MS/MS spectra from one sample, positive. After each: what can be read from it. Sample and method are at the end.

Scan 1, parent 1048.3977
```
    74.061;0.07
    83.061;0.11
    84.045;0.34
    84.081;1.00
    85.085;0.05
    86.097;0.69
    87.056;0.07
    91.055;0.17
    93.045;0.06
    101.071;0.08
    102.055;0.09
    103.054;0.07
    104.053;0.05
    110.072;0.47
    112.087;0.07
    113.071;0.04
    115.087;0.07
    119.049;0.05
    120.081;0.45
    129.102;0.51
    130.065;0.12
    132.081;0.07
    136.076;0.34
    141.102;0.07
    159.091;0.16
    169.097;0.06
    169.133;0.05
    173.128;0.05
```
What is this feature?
By mass alone: 159.091 C10H11N2+, 132.081 C9H10N+, 130.065 C9H8N+, 120.081 C8H10N+, 115.087 C5H11N2O+, 112.087 C5H10N3+, 110.072 C5H8N3+, 103.054 C8H7+, 102.055 C4H8NO2+, 101.071 C4H9N2O+, 93.045 C5H5N2+, 91.055 C7H7+, 87.056 C3H7N2O+, 86.097 C5H12N+, 84.081 C5H10N+, 84.045 C4H6NO+, 83.061 C4H7N2+, 74.061 C3H8NO+. Commonly read as 159.091 (tryptophan immonium), 120.081 (phenylalanine immonium), 110.072 (histidine immonium), though other structures fit. Observed at 2.5 min.

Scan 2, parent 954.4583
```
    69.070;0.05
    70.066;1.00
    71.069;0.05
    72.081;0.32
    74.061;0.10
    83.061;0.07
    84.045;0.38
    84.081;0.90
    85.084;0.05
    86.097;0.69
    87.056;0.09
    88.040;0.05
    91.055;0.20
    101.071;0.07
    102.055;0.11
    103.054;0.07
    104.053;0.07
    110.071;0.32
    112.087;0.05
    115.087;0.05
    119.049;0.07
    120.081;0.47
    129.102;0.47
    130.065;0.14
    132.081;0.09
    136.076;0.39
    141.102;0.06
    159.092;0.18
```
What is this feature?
By mass alone: 159.092 C10H11N2+, 132.081 C9H10N+, 130.065 C9H8N+, 120.081 C8H10N+, 115.087 C5H11N2O+, 112.087 C5H10N3+, 110.071 C5H8N3+, 103.054 C8H7+, 102.055 C4H8NO2+, 101.071 C4H9N2O+, 91.055 C7H7+, 87.056 C3H7N2O+, 86.097 C5H12N+, 84.081 C5H10N+, 84.045 C4H6NO+, 83.061 C4H7N2+, 74.061 C3H8NO+, 72.081 C4H10N+, 70.066 C4H8N+, 69.070 C5H9+. Commonly read as 159.092 (tryptophan immonium), 120.081 (phenylalanine immonium), 110.071 (histidine immonium), though other structures fit. Observed at 2.5 min.

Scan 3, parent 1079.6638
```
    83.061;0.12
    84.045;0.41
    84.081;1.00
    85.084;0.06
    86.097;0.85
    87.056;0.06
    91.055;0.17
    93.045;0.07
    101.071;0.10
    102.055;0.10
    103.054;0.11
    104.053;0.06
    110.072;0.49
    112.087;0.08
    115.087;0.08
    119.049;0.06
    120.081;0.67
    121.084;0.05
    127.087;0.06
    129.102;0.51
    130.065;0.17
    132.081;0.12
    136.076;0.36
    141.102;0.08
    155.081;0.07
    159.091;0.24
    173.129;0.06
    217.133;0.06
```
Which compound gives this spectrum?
By mass alone: 159.091 C10H11N2+, 132.081 C9H10N+, 130.065 C9H8N+, 120.081 C8H10N+, 115.087 C5H11N2O+, 112.087 C5H10N3+, 110.072 C5H8N3+, 103.054 C8H7+, 102.055 C4H8NO2+, 101.071 C4H9N2O+, 93.045 C5H5N2+, 91.055 C7H7+, 87.056 C3H7N2O+, 86.097 C5H12N+, 84.081 C5H10N+, 84.045 C4H6NO+, 83.061 C4H7N2+. Commonly read as 159.091 (tryptophan immonium), 130.065 (indole methylene), 120.081 (phenylalanine immonium), though other structures fit. Observed at 2.5 min.

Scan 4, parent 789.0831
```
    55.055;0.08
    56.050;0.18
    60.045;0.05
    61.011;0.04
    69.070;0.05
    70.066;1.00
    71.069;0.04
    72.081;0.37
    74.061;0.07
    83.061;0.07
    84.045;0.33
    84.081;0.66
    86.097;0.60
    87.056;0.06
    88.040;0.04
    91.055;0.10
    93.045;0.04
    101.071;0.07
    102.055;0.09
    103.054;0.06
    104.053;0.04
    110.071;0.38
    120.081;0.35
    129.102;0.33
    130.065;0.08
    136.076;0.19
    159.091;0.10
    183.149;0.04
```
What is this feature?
By mass alone: 159.091 C10H11N2+, 130.065 C9H8N+, 120.081 C8H10N+, 110.071 C5H8N3+, 103.054 C8H7+, 102.055 C4H8NO2+, 101.071 C4H9N2O+, 91.055 C7H7+, 87.056 C3H7N2O+, 86.097 C5H12N+, 84.081 C5H10N+, 84.045 C4H6NO+, 83.061 C4H7N2+, 74.061 C3H8NO+, 72.081 C4H10N+, 70.066 C4H8N+, 60.045 C2H6NO+, 56.050 C3H6N+, 55.055 C4H7+. Commonly read as 120.081 (phenylalanine immonium), 110.071 (histidine immonium), 86.097 (leucine or isoleucine immonium), though other structures fit. Observed at 2.5 min.

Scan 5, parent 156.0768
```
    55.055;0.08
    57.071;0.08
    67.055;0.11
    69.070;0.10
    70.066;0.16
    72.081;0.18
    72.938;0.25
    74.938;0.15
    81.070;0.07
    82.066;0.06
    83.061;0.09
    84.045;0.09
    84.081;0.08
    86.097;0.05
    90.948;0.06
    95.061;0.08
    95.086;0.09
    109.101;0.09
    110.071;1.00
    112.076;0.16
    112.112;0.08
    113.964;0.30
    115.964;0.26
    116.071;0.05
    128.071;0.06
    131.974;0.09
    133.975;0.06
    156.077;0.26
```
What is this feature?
[M+H]+ of C6H9N3O2; probably histidine, NC(Cc1c[nH]cn1)C(=O)O or a near isomer. Likely class: Carboxylic acids and derivatives. Observed at 2.5 min.
Ranked candidates for C6H9N3O2 [M+H]+: histidine, NC(Cc1c[nH]cn1)C(=O)O 0.41; something else 0.59
Annotated peaks: 156.077: C6H10N3O2+ (precursor); 116.071: C5H10NO2+ (loss of CN2); 110.071: C5H8N3+ (loss of CH2O2); 95.061: C5H7N2+ (loss of CH3NO2); 84.081: C5H10N+ (loss of CN2O2); 84.045: C4H6NO+ (loss of C2H4N2O); 83.061: C4H7N2+ (loss of C2H3NO2); 82.066: C5H8N+ (loss of CH2N2O2); 72.081: C4H10N+ (loss of C2N2O2); 70.066: C4H8N+ (loss of C2H2N2O2); 69.070: C5H9+ (loss of CHN3O2); 67.055: C5H7+ (loss of CH3N3O2); 57.071: C4H9+ (loss of C2HN3O2); 55.055: C4H7+ (loss of C2H3N3O2)

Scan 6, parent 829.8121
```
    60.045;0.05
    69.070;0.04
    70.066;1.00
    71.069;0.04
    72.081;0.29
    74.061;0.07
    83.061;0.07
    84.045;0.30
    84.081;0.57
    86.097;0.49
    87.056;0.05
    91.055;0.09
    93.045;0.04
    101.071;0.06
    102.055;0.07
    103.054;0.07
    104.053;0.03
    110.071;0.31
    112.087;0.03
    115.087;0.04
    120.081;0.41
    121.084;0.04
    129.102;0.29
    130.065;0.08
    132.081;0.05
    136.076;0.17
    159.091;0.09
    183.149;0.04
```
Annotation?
By mass alone: 159.091 C10H11N2+, 130.065 C9H8N+, 120.081 C8H10N+, 110.071 C5H8N3+, 103.054 C8H7+, 102.055 C4H8NO2+, 101.071 C4H9N2O+, 91.055 C7H7+, 86.097 C5H12N+, 84.081 C5H10N+, 84.045 C4H6NO+, 83.061 C4H7N2+, 74.061 C3H8NO+, 72.081 C4H10N+, 70.066 C4H8N+. Commonly read as 120.081 (phenylalanine immonium), 110.071 (histidine immonium), 86.097 (leucine or isoleucine immonium), though other structures fit. Observed at 2.5 min.

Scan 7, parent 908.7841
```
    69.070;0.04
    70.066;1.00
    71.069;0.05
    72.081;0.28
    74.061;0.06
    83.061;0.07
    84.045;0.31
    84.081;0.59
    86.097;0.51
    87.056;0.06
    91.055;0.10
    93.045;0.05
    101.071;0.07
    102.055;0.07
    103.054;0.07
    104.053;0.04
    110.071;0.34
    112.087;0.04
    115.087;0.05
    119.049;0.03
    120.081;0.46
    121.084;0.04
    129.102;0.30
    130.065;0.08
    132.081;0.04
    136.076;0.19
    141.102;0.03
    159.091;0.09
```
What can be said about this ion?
By mass alone: 159.091 C10H11N2+, 130.065 C9H8N+, 120.081 C8H10N+, 115.087 C5H11N2O+, 110.071 C5H8N3+, 103.054 C8H7+, 102.055 C4H8NO2+, 101.071 C4H9N2O+, 91.055 C7H7+, 87.056 C3H7N2O+, 86.097 C5H12N+, 84.081 C5H10N+, 84.045 C4H6NO+, 83.061 C4H7N2+, 74.061 C3H8NO+, 72.081 C4H10N+, 70.066 C4H8N+. Commonly read as 120.081 (phenylalanine immonium), 110.071 (histidine immonium), 86.097 (leucine or isoleucine immonium), though other structures fit. Observed at 2.6 min.

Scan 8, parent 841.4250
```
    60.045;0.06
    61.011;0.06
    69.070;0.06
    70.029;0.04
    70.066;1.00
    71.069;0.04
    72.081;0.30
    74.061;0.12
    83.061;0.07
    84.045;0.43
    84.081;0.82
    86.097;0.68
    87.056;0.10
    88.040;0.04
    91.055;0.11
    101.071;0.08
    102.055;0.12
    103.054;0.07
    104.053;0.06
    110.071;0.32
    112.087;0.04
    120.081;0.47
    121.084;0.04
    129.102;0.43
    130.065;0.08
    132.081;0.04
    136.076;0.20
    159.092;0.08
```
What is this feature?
By mass alone: 159.092 C10H11N2+, 130.065 C9H8N+, 120.081 C8H10N+, 110.071 C5H8N3+, 103.054 C8H7+, 102.055 C4H8NO2+, 101.071 C4H9N2O+, 91.055 C7H7+, 87.056 C3H7N2O+, 86.097 C5H12N+, 84.081 C5H10N+, 84.045 C4H6NO+, 83.061 C4H7N2+, 74.061 C3H8NO+, 72.081 C4H10N+, 70.066 C4H8N+, 69.070 C5H9+, 60.045 C2H6NO+. Commonly read as 120.081 (phenylalanine immonium), 110.071 (histidine immonium), 86.097 (leucine or isoleucine immonium), though other structures fit. Observed at 2.6 min.

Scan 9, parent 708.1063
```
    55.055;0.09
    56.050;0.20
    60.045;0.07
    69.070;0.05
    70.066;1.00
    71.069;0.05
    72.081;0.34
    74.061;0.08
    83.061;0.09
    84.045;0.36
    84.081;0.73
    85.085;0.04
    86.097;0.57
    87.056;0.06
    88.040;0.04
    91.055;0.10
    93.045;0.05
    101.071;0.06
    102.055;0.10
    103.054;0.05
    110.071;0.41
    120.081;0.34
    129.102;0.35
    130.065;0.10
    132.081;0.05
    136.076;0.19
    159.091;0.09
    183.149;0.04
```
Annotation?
By mass alone: 159.091 C10H11N2+, 132.081 C9H10N+, 130.065 C9H8N+, 120.081 C8H10N+, 110.071 C5H8N3+, 103.054 C8H7+, 102.055 C4H8NO2+, 101.071 C4H9N2O+, 91.055 C7H7+, 87.056 C3H7N2O+, 86.097 C5H12N+, 84.081 C5H10N+, 84.045 C4H6NO+, 83.061 C4H7N2+, 74.061 C3H8NO+, 72.081 C4H10N+, 70.066 C4H8N+, 60.045 C2H6NO+, 56.050 C3H6N+, 55.055 C4H7+. Commonly read as 120.081 (phenylalanine immonium), 110.071 (histidine immonium), 84.081 (lysine or pipecolate immonium), though other structures fit. Observed at 2.6 min.

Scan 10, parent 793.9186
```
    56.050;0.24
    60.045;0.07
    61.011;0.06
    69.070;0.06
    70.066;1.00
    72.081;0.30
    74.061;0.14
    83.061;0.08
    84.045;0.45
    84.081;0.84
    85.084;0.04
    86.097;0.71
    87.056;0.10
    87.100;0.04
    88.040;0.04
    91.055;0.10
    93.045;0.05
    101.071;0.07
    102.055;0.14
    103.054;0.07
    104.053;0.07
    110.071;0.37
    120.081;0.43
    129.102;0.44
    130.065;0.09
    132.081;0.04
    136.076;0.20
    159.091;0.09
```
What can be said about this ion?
By mass alone: 159.091 C10H11N2+, 130.065 C9H8N+, 120.081 C8H10N+, 110.071 C5H8N3+, 103.054 C8H7+, 102.055 C4H8NO2+, 101.071 C4H9N2O+, 91.055 C7H7+, 87.056 C3H7N2O+, 86.097 C5H12N+, 84.081 C5H10N+, 84.045 C4H6NO+, 83.061 C4H7N2+, 74.061 C3H8NO+, 72.081 C4H10N+, 70.066 C4H8N+, 69.070 C5H9+, 60.045 C2H6NO+, 56.050 C3H6N+. Commonly read as 120.081 (phenylalanine immonium), 110.071 (histidine immonium), 86.097 (leucine or isoleucine immonium), though other structures fit. Observed at 2.6 min.

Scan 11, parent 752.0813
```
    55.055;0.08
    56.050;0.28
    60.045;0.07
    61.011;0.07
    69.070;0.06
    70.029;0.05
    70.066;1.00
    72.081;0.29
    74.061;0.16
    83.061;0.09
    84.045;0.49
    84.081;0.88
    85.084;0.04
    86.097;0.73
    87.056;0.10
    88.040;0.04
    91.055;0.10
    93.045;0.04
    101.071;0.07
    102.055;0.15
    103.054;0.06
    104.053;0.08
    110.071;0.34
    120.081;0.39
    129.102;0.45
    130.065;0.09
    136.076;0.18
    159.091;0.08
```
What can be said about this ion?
By mass alone: 159.091 C10H11N2+, 130.065 C9H8N+, 120.081 C8H10N+, 110.071 C5H8N3+, 103.054 C8H7+, 102.055 C4H8NO2+, 101.071 C4H9N2O+, 91.055 C7H7+, 87.056 C3H7N2O+, 86.097 C5H12N+, 84.081 C5H10N+, 84.045 C4H6NO+, 83.061 C4H7N2+, 74.061 C3H8NO+, 72.081 C4H10N+, 70.066 C4H8N+, 70.029 C3H4NO+, 69.070 C5H9+, 60.045 C2H6NO+, 56.050 C3H6N+, 55.055 C4H7+. Commonly read as 120.081 (phenylalanine immonium), 110.071 (histidine immonium), 86.097 (leucine or isoleucine immonium), though other structures fit. Observed at 2.6 min.

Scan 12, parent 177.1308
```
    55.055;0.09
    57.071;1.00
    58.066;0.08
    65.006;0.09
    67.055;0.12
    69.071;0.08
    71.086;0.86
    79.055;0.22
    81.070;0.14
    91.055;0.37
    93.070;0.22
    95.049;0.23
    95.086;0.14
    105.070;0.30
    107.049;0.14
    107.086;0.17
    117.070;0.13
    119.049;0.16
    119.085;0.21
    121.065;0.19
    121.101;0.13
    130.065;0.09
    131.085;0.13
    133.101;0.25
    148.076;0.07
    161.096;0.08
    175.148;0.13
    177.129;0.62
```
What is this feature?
By mass alone: 71.086 C5H11+, 57.071 C4H9+. Ranked ion formulas (unconfirmed): C9H21OS+ (score 0.40, explains 52%). Observed at 2.7 min.

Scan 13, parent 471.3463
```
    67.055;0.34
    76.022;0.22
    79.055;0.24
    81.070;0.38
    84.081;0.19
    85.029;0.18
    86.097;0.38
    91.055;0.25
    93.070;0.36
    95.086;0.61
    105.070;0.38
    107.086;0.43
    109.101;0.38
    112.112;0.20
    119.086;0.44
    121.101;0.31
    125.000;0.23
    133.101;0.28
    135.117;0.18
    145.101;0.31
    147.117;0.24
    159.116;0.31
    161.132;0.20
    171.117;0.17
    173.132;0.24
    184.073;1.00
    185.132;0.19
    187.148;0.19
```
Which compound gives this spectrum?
By mass alone: 173.132 C13H17+, 171.117 C13H15+, 161.132 C12H17+, 159.116 C12H15+, 147.117 C11H15+, 145.101 C11H13+, 135.117 C10H15+, 133.101 C10H13+, 121.101 C9H13+, 119.086 C9H11+, 112.112 C7H14N+, 109.101 C8H13+, 107.086 C8H11+, 105.070 C8H9+, 95.086 C7H11+, 93.070 C7H9+, 91.055 C7H7+, 86.097 C5H12N+, 85.029 C4H5O2+, 84.081 C5H10N+, 81.070 C6H9+, 79.055 C6H7+, 67.055 C5H7+. Commonly read as 91.055 (benzyl or tropylium), 84.081 (lysine or pipecolate immonium), though other structures fit. Observed at 2.8 min.

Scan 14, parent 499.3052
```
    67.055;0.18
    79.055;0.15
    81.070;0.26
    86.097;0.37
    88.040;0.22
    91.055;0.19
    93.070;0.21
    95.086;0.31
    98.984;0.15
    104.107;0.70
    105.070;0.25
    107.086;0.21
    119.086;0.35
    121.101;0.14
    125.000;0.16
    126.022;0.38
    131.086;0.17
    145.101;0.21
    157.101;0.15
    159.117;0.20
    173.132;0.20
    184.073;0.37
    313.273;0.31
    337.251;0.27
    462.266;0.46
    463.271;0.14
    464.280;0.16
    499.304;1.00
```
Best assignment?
By mass alone: 173.132 C13H17+, 159.117 C12H15+, 157.101 C12H13+, 145.101 C11H13+, 131.086 C10H11+, 121.101 C9H13+, 119.086 C9H11+, 107.086 C8H11+, 105.070 C8H9+, 104.107 C5H14NO+, 95.086 C7H11+, 93.070 C7H9+, 91.055 C7H7+, 88.040 C3H6NO2+, 86.097 C5H12N+, 81.070 C6H9+, 79.055 C6H7+, 67.055 C5H7+. Commonly read as 104.107 (choline), 91.055 (benzyl or tropylium), though other structures fit. Observed at 2.8 min.

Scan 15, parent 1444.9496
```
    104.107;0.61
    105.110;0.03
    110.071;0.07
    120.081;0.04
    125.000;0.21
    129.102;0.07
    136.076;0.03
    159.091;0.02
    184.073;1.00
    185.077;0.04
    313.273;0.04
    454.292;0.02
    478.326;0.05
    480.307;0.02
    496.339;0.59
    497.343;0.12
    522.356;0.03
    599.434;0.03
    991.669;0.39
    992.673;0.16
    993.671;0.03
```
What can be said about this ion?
By mass alone: 110.071 C5H8N3+, 104.107 C5H14NO+. Commonly read as 104.107 (choline), though other structures fit. Observed at 2.9 min.

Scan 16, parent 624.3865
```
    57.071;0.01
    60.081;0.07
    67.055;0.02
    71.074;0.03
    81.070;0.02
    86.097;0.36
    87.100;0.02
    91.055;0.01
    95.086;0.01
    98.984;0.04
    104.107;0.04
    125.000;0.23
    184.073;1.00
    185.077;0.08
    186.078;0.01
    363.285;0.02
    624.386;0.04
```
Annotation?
Tentatively the lipid PC 22:1;O2 (C30H58NO10P, [M+H]+). Observed at 3.1 min.
Annotated peaks: 624.386: C30H59NO10P+ (precursor); 184.073: C5H15NO4P+; 125.000: C2H6O4P+; 98.984: H4O4P+; 86.097: C5H12N+; 60.081: C3H10N+

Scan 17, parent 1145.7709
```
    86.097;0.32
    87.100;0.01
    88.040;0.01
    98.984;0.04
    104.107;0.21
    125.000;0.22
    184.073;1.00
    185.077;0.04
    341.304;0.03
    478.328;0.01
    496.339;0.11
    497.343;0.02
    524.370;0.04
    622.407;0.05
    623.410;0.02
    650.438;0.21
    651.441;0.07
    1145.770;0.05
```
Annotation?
By mass alone: 104.107 C5H14NO+, 86.097 C5H12N+. Commonly read as 104.107 (choline), though other structures fit. Observed at 3.1 min.

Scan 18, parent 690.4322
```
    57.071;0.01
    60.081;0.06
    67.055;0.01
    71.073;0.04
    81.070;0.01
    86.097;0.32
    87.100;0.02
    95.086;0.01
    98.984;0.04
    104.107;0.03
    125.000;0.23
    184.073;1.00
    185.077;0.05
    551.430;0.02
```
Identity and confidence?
Tentative composition C33H66NNaO10P+. This ion alone may not settle the call. Observed at 3.2 min.
Annotated peaks: 86.097: C5H12N+; 60.081: C3H10N+

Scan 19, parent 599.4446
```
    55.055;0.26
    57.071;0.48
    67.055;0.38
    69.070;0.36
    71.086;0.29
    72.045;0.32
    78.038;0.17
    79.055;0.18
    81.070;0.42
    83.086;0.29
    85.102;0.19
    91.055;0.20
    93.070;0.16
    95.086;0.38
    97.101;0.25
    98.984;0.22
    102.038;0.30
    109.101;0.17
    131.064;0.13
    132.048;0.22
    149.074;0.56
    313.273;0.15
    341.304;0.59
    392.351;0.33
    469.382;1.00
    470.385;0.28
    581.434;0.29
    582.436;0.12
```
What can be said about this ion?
Likely formula C33H62N2O5S ([M+H]+, ion C33H63N2O5S+). Likely class: Fatty Acyls. Observed at 3.6 min.
Ranked candidates for C33H62N2O5S [M+H]+: CCCCCCCCC=CCCCCCCCCCCCC(=O)SCCNC(=O)CCNC(=O)C(O)C(C)(C)CO (in silico) 0.19; something else 0.81
Annotated peaks: 581.434: C33H61N2O4S+ (loss of H2O); 392.351: C25H46NO2+; 341.304: C21H41O3+; 313.273: C19H37O3+; 149.074: C5H13N2OS+; 132.048: C5H10NOS+; 131.064: C5H11N2S+; 109.101: C8H13+; 102.038: C4H8NS+; 97.101: C7H13+; 95.086: C7H11+; 93.070: C7H9+; 91.055: C7H7+; 85.102: C6H13+; 83.086: C6H11+; 81.070: C6H9+; 79.055: C6H7+; 78.038: C2H8NS+; 72.045: C3H6NO+; 71.086: C5H11+; 69.070: C5H9+; 67.055: C5H7+; 57.071: C4H9+; 55.055: C4H7+

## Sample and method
Organism: Mus musculus
Mass spectrometer: Q Exactive Plus
Time: 17 days after infection
Material: liver
Health: acute Chagas disease
Treatment: infected, carnitine
Strain: C3H/HeJ
Method: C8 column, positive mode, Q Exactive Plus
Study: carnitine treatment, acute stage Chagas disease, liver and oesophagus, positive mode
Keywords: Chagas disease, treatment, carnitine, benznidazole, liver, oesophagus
